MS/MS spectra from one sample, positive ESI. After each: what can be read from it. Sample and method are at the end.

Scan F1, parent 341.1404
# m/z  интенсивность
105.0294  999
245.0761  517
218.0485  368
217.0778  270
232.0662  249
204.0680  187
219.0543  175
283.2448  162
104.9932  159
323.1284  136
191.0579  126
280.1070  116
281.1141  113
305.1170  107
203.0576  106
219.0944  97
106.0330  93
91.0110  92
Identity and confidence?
Mass differences fit H2O to 323.1284. No formula scored well. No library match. RT 3.4 min.

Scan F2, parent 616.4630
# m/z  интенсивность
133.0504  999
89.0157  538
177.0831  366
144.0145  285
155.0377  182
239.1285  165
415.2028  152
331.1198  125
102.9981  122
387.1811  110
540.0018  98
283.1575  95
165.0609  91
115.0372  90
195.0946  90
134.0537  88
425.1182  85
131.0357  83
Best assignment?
Low-mass fragments fit 133.0504 C6H5N4+. No formula scored well. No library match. RT 3.3 min.

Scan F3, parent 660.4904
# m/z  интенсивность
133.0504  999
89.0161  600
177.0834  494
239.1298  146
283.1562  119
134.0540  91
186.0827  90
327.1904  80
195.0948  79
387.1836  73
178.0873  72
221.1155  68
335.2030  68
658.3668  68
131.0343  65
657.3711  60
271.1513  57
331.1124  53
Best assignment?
Low-mass fragments fit 133.0504 C6H5N4+, 131.0343 C5H7O4+. No formula scored well. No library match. RT 3.3 min.

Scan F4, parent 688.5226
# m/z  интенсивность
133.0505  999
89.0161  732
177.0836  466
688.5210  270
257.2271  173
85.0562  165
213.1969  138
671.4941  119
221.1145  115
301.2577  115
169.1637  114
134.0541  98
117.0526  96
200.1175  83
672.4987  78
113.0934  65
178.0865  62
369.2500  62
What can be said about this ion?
Mass differences fit NH3 to 671.4941. Low-mass fragments fit 133.0505 C6H5N4+. No formula scored well. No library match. RT 3.7 min.

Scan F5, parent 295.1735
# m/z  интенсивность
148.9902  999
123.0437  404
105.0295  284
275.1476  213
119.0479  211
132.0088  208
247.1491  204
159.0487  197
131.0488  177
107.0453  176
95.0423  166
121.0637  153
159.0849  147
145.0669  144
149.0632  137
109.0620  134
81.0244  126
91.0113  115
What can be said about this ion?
No formula scored well. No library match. RT 3.1 min.

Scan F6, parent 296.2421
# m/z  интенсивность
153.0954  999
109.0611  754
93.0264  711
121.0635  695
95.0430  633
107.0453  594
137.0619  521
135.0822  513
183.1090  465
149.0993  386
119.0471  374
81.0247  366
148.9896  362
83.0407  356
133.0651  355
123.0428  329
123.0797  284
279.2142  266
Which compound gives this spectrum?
Mass differences fit NH3 to 279.2142. No formula scored well. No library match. RT 3.4 min.

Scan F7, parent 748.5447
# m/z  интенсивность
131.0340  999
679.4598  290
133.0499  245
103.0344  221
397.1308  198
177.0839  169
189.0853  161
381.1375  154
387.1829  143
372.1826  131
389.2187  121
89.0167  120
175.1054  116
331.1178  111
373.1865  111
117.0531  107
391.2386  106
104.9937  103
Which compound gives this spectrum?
Low-mass fragments fit 133.0499 C5H9O4+, 131.0340 C5H7O4+. No formula scored well. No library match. RT 3.3 min.

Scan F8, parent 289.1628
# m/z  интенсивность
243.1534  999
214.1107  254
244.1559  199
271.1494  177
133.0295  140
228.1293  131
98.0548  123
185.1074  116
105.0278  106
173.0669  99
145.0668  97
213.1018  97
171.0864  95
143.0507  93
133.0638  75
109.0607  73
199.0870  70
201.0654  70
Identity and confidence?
No formula scored well. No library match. RT 3.3 min.

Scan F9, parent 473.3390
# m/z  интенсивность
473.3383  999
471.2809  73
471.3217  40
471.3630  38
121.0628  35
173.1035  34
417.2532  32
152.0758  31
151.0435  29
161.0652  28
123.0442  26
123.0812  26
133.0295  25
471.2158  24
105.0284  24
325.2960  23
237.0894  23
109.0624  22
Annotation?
Low-mass fragments fit 173.1035 C6H13N4O2+. No formula scored well. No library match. RT 3.6 min.

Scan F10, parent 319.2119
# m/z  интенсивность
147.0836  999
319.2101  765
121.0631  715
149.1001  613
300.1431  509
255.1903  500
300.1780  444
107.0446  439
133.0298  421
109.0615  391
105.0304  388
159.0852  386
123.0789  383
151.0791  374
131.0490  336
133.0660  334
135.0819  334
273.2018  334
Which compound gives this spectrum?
No formula scored well. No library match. RT 3.4 min.

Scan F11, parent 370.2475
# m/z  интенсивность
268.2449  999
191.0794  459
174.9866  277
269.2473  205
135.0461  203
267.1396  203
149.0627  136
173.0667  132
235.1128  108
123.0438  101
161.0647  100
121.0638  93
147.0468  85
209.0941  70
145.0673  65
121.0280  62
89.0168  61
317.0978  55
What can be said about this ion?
Low-mass fragments fit 121.0280 C7H5O2+. No formula scored well. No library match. RT 3.2 min.

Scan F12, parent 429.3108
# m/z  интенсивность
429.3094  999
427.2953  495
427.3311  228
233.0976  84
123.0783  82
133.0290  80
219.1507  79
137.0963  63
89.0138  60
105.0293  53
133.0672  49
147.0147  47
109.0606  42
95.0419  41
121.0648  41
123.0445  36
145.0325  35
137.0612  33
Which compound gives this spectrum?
Low-mass fragments fit 137.0963 C9H13O+, 121.0648 C8H9O+. No formula scored well. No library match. RT 3.8 min.

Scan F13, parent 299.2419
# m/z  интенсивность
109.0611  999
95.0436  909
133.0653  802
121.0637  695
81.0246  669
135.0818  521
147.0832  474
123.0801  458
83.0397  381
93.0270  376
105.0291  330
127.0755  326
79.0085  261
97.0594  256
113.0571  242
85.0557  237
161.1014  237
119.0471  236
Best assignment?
No formula scored well. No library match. RT 3.6 min.

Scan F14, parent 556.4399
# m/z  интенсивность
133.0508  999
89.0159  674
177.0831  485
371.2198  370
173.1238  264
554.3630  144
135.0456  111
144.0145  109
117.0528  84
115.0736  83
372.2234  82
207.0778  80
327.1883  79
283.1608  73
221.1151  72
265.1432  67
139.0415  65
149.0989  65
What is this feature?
Low-mass fragments fit 133.0508 C6H5N4+. No formula scored well. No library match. RT 3.6 min.

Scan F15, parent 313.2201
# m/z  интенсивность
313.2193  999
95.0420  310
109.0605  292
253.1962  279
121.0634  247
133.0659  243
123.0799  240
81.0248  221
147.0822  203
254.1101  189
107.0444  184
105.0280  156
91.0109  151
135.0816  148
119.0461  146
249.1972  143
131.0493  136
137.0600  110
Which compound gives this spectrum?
No formula scored well. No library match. RT 3.5 min.

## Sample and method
Sample origin: Pseudo-nitzschia multistriata
Mass spectrometer: impact HD
Preparation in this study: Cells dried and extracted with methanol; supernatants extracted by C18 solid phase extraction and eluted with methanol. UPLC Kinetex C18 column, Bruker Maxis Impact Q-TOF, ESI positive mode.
Material: culture supernatant (exometabolome)
Extract: methanol; C18 solid phase extraction
Project: Pseudo-nitzschia multistriata
Keywords: Pseudo-nitzschia, Natural Products, Endometabolome, Exometabolome
MassIVE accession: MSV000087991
